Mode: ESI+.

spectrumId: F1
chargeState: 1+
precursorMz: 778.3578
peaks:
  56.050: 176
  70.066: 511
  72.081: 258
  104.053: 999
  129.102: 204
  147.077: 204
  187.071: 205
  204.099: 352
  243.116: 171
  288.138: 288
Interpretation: Low-mass fragments fit 147.077 C5H11N2O3+, 72.081 C4H10N+, 70.066 C4H8N+, 56.050 C3H6N+. Formula: undetermined. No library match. tR 160 s.

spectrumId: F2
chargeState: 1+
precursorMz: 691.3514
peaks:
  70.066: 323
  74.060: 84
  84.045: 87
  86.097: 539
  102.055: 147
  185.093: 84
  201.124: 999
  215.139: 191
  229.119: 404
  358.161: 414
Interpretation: C29H51N6O13+; most likely C29H50N6O13 as [M+H]+. No structure assigned. Confidence 0.82. tR 160 s.
Peaks:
  m/z 70.066 C4H8N+
  m/z 74.060 C3H8NO+
  m/z 84.045 C4H6NO+
  m/z 86.097 C5H12N+
  m/z 102.055 C4H8NO2+
  m/z 185.093 C8H13N2O3+
  m/z 201.124 C9H17N2O3+
  m/z 215.139 C10H19N2O3+
  m/z 229.119 C10H17N2O4+
  m/z 358.161 C15H24N3O7+

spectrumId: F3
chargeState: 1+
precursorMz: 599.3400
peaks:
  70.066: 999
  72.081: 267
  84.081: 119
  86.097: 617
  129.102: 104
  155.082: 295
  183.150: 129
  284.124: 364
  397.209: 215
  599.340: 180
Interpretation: Ion formula probably C27H47N6O9+. Confidence 0.71. tR 160 s.
Peaks:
  m/z 70.066 C4H8N+
  m/z 72.081 C4H10N+
  m/z 84.081 C5H10N+
  m/z 86.097 C5H12N+
  m/z 155.082 C7H11N2O2+
  m/z 183.150 C10H19N2O+
  m/z 284.124 C12H18N3O5+
  m/z 397.209 C18H29N4O6+
  m/z 599.340 C27H47N6O9+ precursor

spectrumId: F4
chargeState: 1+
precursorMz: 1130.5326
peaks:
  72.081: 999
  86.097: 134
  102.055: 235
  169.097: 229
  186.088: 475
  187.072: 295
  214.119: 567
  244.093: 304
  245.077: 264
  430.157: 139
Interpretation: Low-mass fragments fit 169.097 C8H13N2O2+, 102.055 C4H8NO2+, 86.097 C5H12N+, 72.081 C4H10N+. Formula: undetermined. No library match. tR 160 s.

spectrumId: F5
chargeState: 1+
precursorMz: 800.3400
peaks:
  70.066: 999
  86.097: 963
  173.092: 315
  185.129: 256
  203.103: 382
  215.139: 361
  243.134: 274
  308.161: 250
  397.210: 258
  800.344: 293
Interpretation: Low-mass fragments fit 173.092 C7H13N2O3+, 86.097 C5H12N+, 70.066 C4H8N+. Formula: undetermined. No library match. tR 161 s.

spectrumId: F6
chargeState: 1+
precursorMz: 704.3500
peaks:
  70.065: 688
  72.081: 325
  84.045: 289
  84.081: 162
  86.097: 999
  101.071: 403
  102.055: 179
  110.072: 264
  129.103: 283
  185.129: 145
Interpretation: C29H50N7O13+; most likely C29H49N7O13 as [M+H]+. No structure assigned. This scan alone may not settle the call. Confidence 0.79. tR 161 s.
Peaks:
  m/z 70.065 C4H8N+
  m/z 72.081 C4H10N+
  m/z 84.045 C4H6NO+
  m/z 84.081 C5H10N+
  m/z 86.097 C5H12N+
  m/z 101.071 C4H9N2O+
  m/z 102.055 C4H8NO2+
  m/z 110.072 C5H8N3+
  m/z 185.129 C9H17N2O2+

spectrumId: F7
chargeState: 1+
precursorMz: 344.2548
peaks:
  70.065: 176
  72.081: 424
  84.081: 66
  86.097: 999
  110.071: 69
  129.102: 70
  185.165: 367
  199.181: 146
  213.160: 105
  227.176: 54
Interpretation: [M+H]+ of C17H33N3O4; a weak lead is Val-Leu-Ile, CCC(C)C(NC(=O)C(CC(C)C)NC(=O)C(N)C(C)C)C(=O)O or something close to it. Class: Polypeptides. Confidence 0.51. tR 161 s.
Structure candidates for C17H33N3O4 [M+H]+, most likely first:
  Val-Ile-Ile, CCC(C)C(NC(=O)C(NC(=O)C(N)C(C)C)C(C)CC)C(=O)O 6%
  Val-Ile-Leu, CCC(C)C(NC(=O)C(N)C(C)C)C(=O)NC(CC(C)C)C(=O)O 4%
  Val-Leu-Ile, CCC(C)C(NC(=O)C(CC(C)C)NC(=O)C(N)C(C)C)C(=O)O 3%
  not listed 87%
Peaks:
  m/z 70.065 C4H8N+
  m/z 72.081 C4H10N+
  m/z 84.081 C5H10N+
  m/z 86.097 C5H12N+
  m/z 110.071 C5H8N3+
  m/z 185.165 C10H21N2O+
  m/z 199.181 C11H23N2O+
  m/z 213.160 C11H21N2O2+
  m/z 227.176 C12H23N2O2+

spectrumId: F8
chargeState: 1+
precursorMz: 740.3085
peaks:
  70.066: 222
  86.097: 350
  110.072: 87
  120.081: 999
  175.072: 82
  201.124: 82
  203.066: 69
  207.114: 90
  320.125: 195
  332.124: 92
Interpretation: Ion formula probably C31H46N7O14+. Confidence 0.69. tR 162 s.
Peaks:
  m/z 70.066 C4H8N+
  m/z 86.097 C5H12N+
  m/z 110.072 C5H8N3+
  m/z 120.081 C8H10N+
  m/z 175.072 C6H11N2O4+
  m/z 201.124 C9H17N2O3+
  m/z 203.066 C7H11N2O5+
  m/z 207.114 C11H15N2O2+
  m/z 332.124 C16H18N3O5+

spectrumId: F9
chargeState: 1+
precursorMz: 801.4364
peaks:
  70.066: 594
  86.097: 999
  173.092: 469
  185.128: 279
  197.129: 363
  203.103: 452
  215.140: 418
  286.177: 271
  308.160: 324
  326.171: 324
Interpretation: Low-mass fragments fit 173.092 C7H13N2O3+, 86.097 C5H12N+, 70.066 C4H8N+. Formula: undetermined. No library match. tR 162 s.

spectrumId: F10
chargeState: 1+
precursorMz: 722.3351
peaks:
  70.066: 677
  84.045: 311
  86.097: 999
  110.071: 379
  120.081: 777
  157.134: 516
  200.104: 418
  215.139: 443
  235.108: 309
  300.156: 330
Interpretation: C32H48N7O12+; most likely C32H47N7O12 as [M+H]+. No structure assigned. Confidence 0.82. tR 162 s.
Peaks:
  m/z 70.066 C4H8N+
  m/z 84.045 C4H6NO+
  m/z 86.097 C5H12N+
  m/z 110.071 C5H8N3+
  m/z 120.081 C8H10N+
  m/z 157.134 C8H17N2O+
  m/z 200.104 C8H14N3O3+
  m/z 215.139 C10H19N2O3+
  m/z 235.108 C12H15N2O3+

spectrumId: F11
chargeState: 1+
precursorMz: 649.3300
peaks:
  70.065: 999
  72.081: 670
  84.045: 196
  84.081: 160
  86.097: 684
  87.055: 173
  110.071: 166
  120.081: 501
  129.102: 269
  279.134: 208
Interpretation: C29H45N8O9+; most likely C29H44N8O9 as [M+H]+. No structure assigned. This scan alone may not settle the call. Confidence 0.78. tR 163 s.
Peaks:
  m/z 70.065 C4H8N+
  m/z 72.081 C4H10N+
  m/z 84.045 C4H6NO+
  m/z 84.081 C5H10N+
  m/z 86.097 C5H12N+
  m/z 87.055 C3H7N2O+
  m/z 110.071 C5H8N3+
  m/z 120.081 C8H10N+
  m/z 279.134 C14H19N2O4+

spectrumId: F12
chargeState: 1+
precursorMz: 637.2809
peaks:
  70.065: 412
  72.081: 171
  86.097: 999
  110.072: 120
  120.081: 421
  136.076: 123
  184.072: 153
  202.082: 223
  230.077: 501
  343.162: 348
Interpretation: C28H41N6O11+; most likely C28H40N6O11 as [M+H]+. No structure assigned. Confidence 0.83. tR 163 s.
Structure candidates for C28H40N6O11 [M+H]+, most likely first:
  CCC(C)C(NC(=O)C(CC(=O)O)NC(=O)C(N)CC(N)=O)C(=O)NC(Cc1ccccc1)C(=O)NC(CCC(=O)O)C(=O)O (in silico) 15%
  not listed 85%
Peaks:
  m/z 70.065 C4H8N+
  m/z 72.081 C4H10N+
  m/z 86.097 C5H12N+
  m/z 110.072 C5H8N3+
  m/z 120.081 C8H10N+
  m/z 136.076 C8H10NO+
  m/z 184.072 C7H10N3O3+
  m/z 202.082 C7H12N3O4+
  m/z 230.077 C8H12N3O5+

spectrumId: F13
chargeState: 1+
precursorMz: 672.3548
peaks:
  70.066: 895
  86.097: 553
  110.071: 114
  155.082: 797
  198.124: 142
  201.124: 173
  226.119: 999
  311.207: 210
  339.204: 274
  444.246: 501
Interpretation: Ion formula probably C29H50N7O11+. Confidence 0.62. tR 163 s.
Peaks:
  m/z 70.066 C4H8N+
  m/z 86.097 C5H12N+
  m/z 110.071 C5H8N3+
  m/z 155.082 C7H11N2O2+
  m/z 198.124 C9H16N3O2+
  m/z 201.124 C9H17N2O3+
  m/z 226.119 C10H16N3O3+
  m/z 339.204 C16H27N4O4+

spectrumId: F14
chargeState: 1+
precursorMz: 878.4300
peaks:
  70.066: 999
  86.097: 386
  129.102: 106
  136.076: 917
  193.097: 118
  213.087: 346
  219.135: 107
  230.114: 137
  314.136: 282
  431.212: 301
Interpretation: C39H60N9O14+; most likely C39H59N9O14 as [M+H]+. No structure assigned. Confidence 0.73. tR 164 s.
Peaks:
  m/z 70.066 C4H8N+
  m/z 86.097 C5H12N+
  m/z 136.076 C8H10NO+
  m/z 193.097 C10H13N2O2+
  m/z 213.087 C9H13N2O4+

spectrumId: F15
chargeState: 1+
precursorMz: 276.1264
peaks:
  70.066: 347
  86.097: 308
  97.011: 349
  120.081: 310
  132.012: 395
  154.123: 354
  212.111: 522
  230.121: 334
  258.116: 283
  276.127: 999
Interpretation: Tentatively 2-(7-carboxyheptyl)-1,3-thiazolidine-4-carboxylic acid, O=C(O)CCCCCCCC1NC(C(=O)O)CS1 (C12H21NO4S, [M+H]+). Class: Carboxylic acids and derivatives. Confidence 0.66. tR 165 s.
Structure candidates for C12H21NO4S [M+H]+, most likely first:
  2-(7-carboxyheptyl)-1,3-thiazolidine-4-carboxylic acid, O=C(O)CCCCCCCC1NC(C(=O)O)CS1 66%
  not listed 34%
Peaks:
  m/z 70.066 C4H8N+
  m/z 86.097 C5H12N+
  m/z 97.011 C5H5S+
  m/z 120.081 C8H10N+
  m/z 132.012 C4H6NO2S+
  m/z 154.123 C9H16NO+
  m/z 212.111 C11H18NOS+ loss of CH2O2 + H2O
  m/z 230.121 C11H20NO2S+ loss of CH2O2
  m/z 258.116 C12H20NO3S+ loss of H2O
  m/z 276.127 C12H22NO4S+ precursor

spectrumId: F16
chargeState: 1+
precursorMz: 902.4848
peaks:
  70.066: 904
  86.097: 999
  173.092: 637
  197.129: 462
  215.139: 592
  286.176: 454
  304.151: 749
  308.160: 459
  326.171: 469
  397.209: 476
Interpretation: Ion formula probably C39H68N9O15+. Confidence 0.66. tR 165 s.
Peaks:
  m/z 70.066 C4H8N+
  m/z 86.097 C5H12N+
  m/z 173.092 C7H13N2O3+
  m/z 197.129 C10H17N2O2+
  m/z 215.139 C10H19N2O3+
  m/z 286.176 C13H24N3O4+
  m/z 304.151 C12H22N3O6+
  m/z 308.160 C15H22N3O4+
  m/z 326.171 C15H24N3O5+

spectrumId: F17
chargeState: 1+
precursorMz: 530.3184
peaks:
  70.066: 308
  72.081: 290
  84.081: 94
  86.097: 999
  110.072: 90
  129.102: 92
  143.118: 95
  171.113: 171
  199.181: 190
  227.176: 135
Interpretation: C24H44N5O8+; most likely C24H43N5O8 as [M+H]+. No structure assigned. This scan alone may not settle the call. Confidence 0.91. tR 166 s.
Peaks:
  m/z 70.066 C4H8N+
  m/z 72.081 C4H10N+
  m/z 84.081 C5H10N+
  m/z 86.097 C5H12N+
  m/z 110.072 C5H8N3+
  m/z 143.118 C7H15N2O+
  m/z 171.113 C8H15N2O2+
  m/z 199.181 C11H23N2O+
  m/z 227.176 C12H23N2O2+

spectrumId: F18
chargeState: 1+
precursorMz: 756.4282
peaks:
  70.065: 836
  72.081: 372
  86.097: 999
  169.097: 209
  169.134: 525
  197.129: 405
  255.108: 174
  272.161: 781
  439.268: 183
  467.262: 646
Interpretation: Low-mass fragments fit 169.134 C9H17N2O+, 169.097 C8H13N2O2+, 86.097 C5H12N+, 72.081 C4H10N+, 70.065 C4H8N+. Candidate ion formulas, none certain: C37H62N3O13+, score 0.15. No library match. tR 168 s.

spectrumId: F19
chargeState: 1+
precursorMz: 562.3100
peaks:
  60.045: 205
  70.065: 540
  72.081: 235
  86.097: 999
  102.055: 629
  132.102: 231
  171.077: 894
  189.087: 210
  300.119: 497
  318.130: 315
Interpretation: Ion formula probably C24H44N5O10+. Confidence 0.67. tR 168 s.
Peaks:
  m/z 60.045 C2H6NO+
  m/z 70.065 C4H8N+
  m/z 72.081 C4H10N+
  m/z 86.097 C5H12N+
  m/z 102.055 C4H8NO2+
  m/z 132.102 C6H14NO2+
  m/z 171.077 C7H11N2O3+
  m/z 189.087 C7H13N2O4+
  m/z 300.119 C12H18N3O6+
  m/z 318.130 C12H20N3O7+

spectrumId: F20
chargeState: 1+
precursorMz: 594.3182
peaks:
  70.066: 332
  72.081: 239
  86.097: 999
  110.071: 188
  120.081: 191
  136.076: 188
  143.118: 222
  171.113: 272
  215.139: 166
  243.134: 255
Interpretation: Low-mass fragments fit 171.113 C8H15N2O2+, 143.118 C7H15N2O+, 136.076 C8H10NO+, 120.081 C8H10N+, 110.071 C5H8N3+, 86.097 C5H12N+, 72.081 C4H10N+, 70.066 C4H8N+. Candidate ion formulas, none certain: C33H44N3O7+, score 0.11. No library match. tR 169 s.

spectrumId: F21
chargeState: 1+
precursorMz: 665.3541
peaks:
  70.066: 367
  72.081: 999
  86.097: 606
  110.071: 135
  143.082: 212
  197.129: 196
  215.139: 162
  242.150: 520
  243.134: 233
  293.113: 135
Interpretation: C31H49N6O10+; most likely C31H48N6O10 as [M+H]+. No structure assigned. Confidence 0.79. tR 169 s.
Structure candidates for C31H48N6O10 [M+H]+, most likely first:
  CC(C)CC(NC(=O)C(NC(=O)C(C)NC(=O)C(C)N)C(C)C)C(=O)NC(CCC(=O)O)C(=O)NC(Cc1ccc(O)cc1)C(=O)O (in silico) 11%
  not listed 89%
Peaks:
  m/z 70.066 C4H8N+
  m/z 72.081 C4H10N+
  m/z 86.097 C5H12N+
  m/z 110.071 C5H8N3+
  m/z 143.082 C6H11N2O2+
  m/z 197.129 C10H17N2O2+
  m/z 215.139 C10H19N2O3+
  m/z 242.150 C11H20N3O3+
  m/z 243.134 C11H19N2O4+
  m/z 293.113 C14H17N2O5+

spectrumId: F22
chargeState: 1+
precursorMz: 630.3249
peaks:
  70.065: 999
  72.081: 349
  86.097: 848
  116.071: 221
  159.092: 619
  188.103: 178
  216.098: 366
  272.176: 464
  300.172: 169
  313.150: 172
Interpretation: Ion formula probably C30H44N7O8+. The call may need more than this one scan. Confidence 0.74. tR 169 s.
Structure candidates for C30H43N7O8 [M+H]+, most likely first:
  NCCCCC(NC(=O)C1CCC(=O)N1)C(=O)NC(Cc1ccccc1)C(=O)N1CCCC1C(=O)NC(CCC(N)=O)C(=O)O (in silico) 13%
  not listed 87%
Peaks:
  m/z 70.065 C4H8N+
  m/z 72.081 C4H10N+
  m/z 86.097 C5H12N+
  m/z 116.071 C5H10NO2+
  m/z 159.092 C10H11N2+
  m/z 188.103 C7H14N3O3+
  m/z 216.098 C8H14N3O4+
  m/z 272.176 C16H22N3O+
  m/z 300.172 C17H22N3O2+
  m/z 313.150 C13H21N4O5+

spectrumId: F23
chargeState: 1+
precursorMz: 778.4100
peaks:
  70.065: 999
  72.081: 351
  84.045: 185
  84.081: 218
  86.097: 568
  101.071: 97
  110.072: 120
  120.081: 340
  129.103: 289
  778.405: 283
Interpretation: Ion formula probably C35H56N9O11+. Another ion of the same compound would help confirm this. Confidence 0.71. tR 169 s.
Peaks:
  m/z 70.065 C4H8N+
  m/z 72.081 C4H10N+
  m/z 84.045 C4H6NO+
  m/z 84.081 C5H10N+
  m/z 86.097 C5H12N+
  m/z 101.071 C4H9N2O+
  m/z 110.072 C5H8N3+
  m/z 120.081 C8H10N+
  m/z 778.405 C35H56N9O11+ precursor

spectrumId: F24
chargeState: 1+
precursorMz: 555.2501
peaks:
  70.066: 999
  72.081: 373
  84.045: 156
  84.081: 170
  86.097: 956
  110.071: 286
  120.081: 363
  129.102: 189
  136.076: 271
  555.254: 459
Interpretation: Low-mass fragments fit 136.076 C8H10NO+, 120.081 C8H10N+, 110.071 C5H8N3+, 86.097 C5H12N+, 84.081 C5H10N+, 84.045 C4H6NO+, 72.081 C4H10N+, 70.066 C4H8N+. Candidate ion formulas, none certain: C21H39N4O13+, score 0.24. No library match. tR 170 s.

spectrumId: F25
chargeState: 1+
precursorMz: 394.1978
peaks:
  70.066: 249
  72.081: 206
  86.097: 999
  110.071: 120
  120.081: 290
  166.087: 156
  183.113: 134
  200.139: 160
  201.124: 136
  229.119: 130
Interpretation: C19H28N3O6+; most likely C19H27N3O6 as [M+H]+. No structure assigned. Confidence 0.99. tR 170 s.
Structure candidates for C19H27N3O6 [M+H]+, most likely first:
  Ile-Asp-Phe, CCC(C)C(N)C(=O)NC(CC(=O)O)C(=O)NC(Cc1ccccc1)C(=O)O 20%
  Leu-Asp-Phe, CC(C)CC(N)C(=O)NC(CC(=O)O)C(=O)NC(Cc1ccccc1)C(=O)O 11%
  not listed 69%
Peaks:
  m/z 70.066 C4H8N+
  m/z 72.081 C4H10N+
  m/z 86.097 C5H12N+
  m/z 110.071 C5H8N3+
  m/z 120.081 C8H10N+
  m/z 166.087 C9H12NO2+
  m/z 183.113 C9H15N2O2+
  m/z 200.139 C9H18N3O2+
  m/z 201.124 C9H17N2O3+
  m/z 229.119 C10H17N2O4+

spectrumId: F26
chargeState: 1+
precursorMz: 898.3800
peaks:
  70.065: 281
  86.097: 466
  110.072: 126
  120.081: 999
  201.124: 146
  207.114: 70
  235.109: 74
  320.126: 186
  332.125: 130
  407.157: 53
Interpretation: Low-mass fragments fit 120.081 C8H10N+, 86.097 C5H12N+, 70.065 C4H8N+. Formula: undetermined. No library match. tR 170 s.

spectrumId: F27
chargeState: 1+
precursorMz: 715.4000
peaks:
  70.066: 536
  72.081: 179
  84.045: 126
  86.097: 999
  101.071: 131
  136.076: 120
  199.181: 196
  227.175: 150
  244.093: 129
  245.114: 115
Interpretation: Low-mass fragments fit 136.076 C8H10NO+, 101.071 C4H9N2O+, 86.097 C5H12N+, 84.045 C4H6NO+, 72.081 C4H10N+, 70.066 C4H8N+. Formula: undetermined. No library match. tR 170 s.

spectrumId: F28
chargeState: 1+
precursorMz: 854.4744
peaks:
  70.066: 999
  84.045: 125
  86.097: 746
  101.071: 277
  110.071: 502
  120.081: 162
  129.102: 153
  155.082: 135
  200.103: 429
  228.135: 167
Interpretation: C37H64N11O12+; most likely C37H63N11O12 as [M+H]+. No structure assigned. This scan alone may not settle the call. Confidence 0.82. tR 171 s.
Peaks:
  m/z 70.066 C4H8N+
  m/z 84.045 C4H6NO+
  m/z 86.097 C5H12N+
  m/z 101.071 C4H9N2O+
  m/z 110.071 C5H8N3+
  m/z 120.081 C8H10N+
  m/z 155.082 C7H11N2O2+
  m/z 200.103 C8H14N3O3+
  m/z 228.135 C10H18N3O3+

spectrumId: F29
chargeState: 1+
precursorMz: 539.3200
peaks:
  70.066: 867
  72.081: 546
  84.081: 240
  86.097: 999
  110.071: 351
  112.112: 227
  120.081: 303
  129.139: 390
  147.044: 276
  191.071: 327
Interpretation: Ion formula probably C30H43N4O5+. This scan alone may not settle the call. Confidence 0.68. tR 172 s.
Peaks:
  m/z 70.066 C4H8N+
  m/z 72.081 C4H10N+
  m/z 84.081 C5H10N+
  m/z 86.097 C5H12N+
  m/z 110.071 C5H8N3+
  m/z 112.112 C7H14N+
  m/z 120.081 C8H10N+
  m/z 129.139 C7H17N2+
  m/z 147.044 C9H7O2+
  m/z 191.071 C11H11O3+

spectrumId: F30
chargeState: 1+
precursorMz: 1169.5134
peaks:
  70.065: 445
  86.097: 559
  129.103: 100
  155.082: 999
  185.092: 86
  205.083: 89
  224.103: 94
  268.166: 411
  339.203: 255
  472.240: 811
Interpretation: Ion formula probably C48H78N10NaO22+. Another ion of the same compound would help confirm this. Confidence 0.74. tR 173 s.
Peaks:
  m/z 70.065 C4H8N+
  m/z 86.097 C5H12N+
  m/z 155.082 C7H11N2O2+
  m/z 185.092 C8H13N2O3+
  m/z 224.103 C10H14N3O3+
  m/z 268.166 C13H22N3O3+

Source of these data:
Species: Mus musculus
Mass spectrometer: Q Exactive
Method: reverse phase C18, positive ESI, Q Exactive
Material: jejunum
Extract: methanol-water (1:1)
Study: ABX 3D Mouse Plates 1-16
